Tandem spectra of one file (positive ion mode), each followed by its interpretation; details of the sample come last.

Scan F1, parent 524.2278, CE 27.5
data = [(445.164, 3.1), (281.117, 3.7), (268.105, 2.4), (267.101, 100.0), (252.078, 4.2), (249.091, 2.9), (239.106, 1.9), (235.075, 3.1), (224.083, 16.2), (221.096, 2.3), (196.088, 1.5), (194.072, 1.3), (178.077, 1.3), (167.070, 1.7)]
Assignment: Tentative composition C29H34NO8+.

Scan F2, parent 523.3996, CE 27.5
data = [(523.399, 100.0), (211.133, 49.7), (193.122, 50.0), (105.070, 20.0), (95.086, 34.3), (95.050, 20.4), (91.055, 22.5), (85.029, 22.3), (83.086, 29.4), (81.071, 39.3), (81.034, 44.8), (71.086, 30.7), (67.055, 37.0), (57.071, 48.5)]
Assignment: Tentative composition C31H55O6+.

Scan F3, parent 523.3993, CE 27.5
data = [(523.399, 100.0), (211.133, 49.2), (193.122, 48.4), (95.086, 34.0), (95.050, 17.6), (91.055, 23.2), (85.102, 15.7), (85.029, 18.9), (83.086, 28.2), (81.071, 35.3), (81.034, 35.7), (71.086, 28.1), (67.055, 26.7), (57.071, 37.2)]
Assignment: Fragment formulas: 211.133 C12H19O3+, 193.122 C12H17O2+, 95.086 C7H11+, 81.071 C6H9+, 81.034 C5H5O+, 57.071 C4H9+. Tentative composition C31H55O6+.

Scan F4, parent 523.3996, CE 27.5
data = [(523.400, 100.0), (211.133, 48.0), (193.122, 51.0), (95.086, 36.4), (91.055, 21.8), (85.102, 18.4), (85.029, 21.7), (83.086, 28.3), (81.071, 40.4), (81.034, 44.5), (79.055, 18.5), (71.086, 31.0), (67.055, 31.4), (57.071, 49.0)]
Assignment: Tentative composition C31H55O6+.

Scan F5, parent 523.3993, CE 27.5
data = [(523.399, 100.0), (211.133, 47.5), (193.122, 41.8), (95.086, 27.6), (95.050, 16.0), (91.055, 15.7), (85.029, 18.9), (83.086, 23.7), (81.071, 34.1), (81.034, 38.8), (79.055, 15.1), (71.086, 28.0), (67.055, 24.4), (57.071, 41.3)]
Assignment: Fragment formulas: 211.133 C12H19O3+, 193.122 C12H17O2+. Tentative composition C31H55O6+.

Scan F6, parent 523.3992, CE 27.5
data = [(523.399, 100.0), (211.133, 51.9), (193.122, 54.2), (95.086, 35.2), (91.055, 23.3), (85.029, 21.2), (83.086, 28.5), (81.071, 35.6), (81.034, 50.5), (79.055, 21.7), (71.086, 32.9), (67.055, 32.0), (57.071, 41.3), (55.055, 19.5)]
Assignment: Peaks explained: 211.133 C12H19O3+, 193.122 C12H17O2+, 81.034 C5H5O+. Tentative composition C31H55O6+.

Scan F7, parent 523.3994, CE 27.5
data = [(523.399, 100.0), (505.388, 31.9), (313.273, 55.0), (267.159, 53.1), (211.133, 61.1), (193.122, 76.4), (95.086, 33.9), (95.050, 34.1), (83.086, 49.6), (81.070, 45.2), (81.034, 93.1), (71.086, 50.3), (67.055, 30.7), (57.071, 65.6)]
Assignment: Mass differences fit H2O to 505.388. Tentative composition C31H55O6+.

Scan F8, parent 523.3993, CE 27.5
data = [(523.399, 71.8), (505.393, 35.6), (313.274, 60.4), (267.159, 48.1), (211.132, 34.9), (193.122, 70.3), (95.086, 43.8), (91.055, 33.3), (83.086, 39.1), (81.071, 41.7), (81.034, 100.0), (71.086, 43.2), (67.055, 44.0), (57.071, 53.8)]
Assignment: Fragments: 313.274 C19H37O3+, 193.122 C12H17O2+, 81.034 C5H5O+, 57.071 C4H9+. C31H55O6+; most likely C31H54O6 as [M+H]+. No structure assigned.

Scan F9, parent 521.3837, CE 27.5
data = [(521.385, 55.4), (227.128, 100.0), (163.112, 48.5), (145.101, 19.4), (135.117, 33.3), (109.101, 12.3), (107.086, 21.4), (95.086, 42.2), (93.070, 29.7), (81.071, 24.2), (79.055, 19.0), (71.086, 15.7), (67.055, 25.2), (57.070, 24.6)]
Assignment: Tentative composition C31H53O6+.

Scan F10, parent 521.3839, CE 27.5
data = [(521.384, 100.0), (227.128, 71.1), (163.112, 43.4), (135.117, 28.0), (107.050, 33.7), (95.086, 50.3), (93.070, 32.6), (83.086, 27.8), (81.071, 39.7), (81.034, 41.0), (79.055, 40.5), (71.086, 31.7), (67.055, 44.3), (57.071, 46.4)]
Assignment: Fragment formulas: 227.128 C12H19O4+, 95.086 C7H11+, 57.071 C4H9+. Tentative composition C31H53O6+.

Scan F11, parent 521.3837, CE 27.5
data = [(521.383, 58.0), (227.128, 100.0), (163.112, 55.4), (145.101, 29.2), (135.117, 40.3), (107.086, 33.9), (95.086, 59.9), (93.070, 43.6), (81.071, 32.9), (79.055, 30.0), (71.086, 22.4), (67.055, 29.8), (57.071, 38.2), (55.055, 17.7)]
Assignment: Assigned ions: 227.128 C12H19O4+, 95.086 C7H11+. Tentative composition C31H53O6+.

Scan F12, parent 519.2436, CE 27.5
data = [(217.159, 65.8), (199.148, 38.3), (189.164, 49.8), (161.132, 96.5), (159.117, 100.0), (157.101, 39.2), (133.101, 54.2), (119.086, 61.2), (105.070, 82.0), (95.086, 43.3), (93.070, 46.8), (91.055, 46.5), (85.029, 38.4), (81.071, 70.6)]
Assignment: C24H39O12+; most likely C24H38O12 as [M+H]+. No structure assigned.

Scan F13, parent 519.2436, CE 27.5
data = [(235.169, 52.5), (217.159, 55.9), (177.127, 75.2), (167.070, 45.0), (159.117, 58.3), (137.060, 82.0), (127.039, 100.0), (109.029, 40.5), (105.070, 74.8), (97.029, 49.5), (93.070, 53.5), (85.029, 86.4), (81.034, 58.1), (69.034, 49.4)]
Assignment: Fragments with one fitting formula: 159.117 C12H15+, 137.060 C8H9O2+, 127.039 C6H7O3+, 105.070 C8H9+, 85.029 C4H5O2+.

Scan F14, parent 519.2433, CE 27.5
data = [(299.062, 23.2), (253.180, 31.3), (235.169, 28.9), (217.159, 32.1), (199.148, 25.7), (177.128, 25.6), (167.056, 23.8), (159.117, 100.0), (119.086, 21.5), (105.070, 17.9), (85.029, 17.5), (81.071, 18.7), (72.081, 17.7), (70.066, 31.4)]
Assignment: Fragments with one fitting formula: 159.117 C12H15+, 119.086 C9H11+, 105.070 C8H9+, 85.029 C4H5O2+.

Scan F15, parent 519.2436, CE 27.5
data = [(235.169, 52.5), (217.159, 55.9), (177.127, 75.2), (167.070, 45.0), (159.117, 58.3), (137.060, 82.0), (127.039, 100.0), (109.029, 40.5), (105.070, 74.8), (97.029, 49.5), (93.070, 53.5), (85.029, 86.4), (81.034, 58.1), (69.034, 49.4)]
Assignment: Fragments with one fitting formula: 159.117 C12H15+, 137.060 C8H9O2+, 127.039 C6H7O3+, 105.070 C8H9+, 85.029 C4H5O2+.

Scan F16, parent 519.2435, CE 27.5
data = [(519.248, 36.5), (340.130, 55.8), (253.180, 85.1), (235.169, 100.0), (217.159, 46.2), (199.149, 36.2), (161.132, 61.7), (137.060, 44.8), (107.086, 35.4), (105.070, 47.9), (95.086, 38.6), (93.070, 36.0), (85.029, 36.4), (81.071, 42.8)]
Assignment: C24H39O12+; most likely C24H38O12 as [M+H]+. No structure assigned.

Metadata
Organism listed for the study: Liriodendron chinense
MS platform: Q Exactive
Study: Reference metabolome of Liriodendron chinense, several tissues, redundant spectra removed
